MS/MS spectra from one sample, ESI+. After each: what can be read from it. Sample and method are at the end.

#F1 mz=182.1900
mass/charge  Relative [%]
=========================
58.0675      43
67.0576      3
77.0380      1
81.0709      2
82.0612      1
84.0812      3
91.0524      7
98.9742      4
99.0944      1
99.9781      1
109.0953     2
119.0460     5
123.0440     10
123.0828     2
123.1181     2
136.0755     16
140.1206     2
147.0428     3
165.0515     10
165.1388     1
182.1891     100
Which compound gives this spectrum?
Best ion formula, uncertain: C12H24N+. RT = 31 s

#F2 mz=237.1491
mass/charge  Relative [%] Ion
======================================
65.0403      2
69.0720      2
93.0351      5
98.9755      6
121.0283     64           C7H5O2+
133.1002     3
138.9392     3
149.0591     100          C9H9O2+ (C5H12O lost)
149.0907     3
154.9771     2
158.9952     5
159.1151     3
163.1091     4
163.1444     3
179.1440     3
219.1378     47           C14H19O2+ (H2O lost)
219.1736     5
237.1478     61           precursor
What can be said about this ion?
Ion C14H21O3+, likely [M+H]+ of C14H20O3; structure open. RT = 34 s

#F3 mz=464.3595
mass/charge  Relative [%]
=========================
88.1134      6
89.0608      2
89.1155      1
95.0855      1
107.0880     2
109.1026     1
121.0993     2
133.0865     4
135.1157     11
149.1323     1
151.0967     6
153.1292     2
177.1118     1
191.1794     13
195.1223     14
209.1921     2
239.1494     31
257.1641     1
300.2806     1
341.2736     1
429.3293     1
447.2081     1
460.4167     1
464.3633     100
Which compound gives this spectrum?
Candidate ion formulas, none certain: C24H50NO7+ (score 0.77, explains 65%). Assuming C24H50NO7+: fragment formulas: 239.1494 C10H23O6+, 195.1223 C8H19O5+, 191.1794 C14H23+, 151.0967 C6H15O4+, 149.1323 C11H17+, 135.1157 C10H15+. RT = 49 s

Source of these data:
Source: Mus musculus
Time: 24 weeks of age
Treatment: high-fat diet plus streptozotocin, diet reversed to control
Material: dorsal root ganglia
Strain: C57BL/6
Data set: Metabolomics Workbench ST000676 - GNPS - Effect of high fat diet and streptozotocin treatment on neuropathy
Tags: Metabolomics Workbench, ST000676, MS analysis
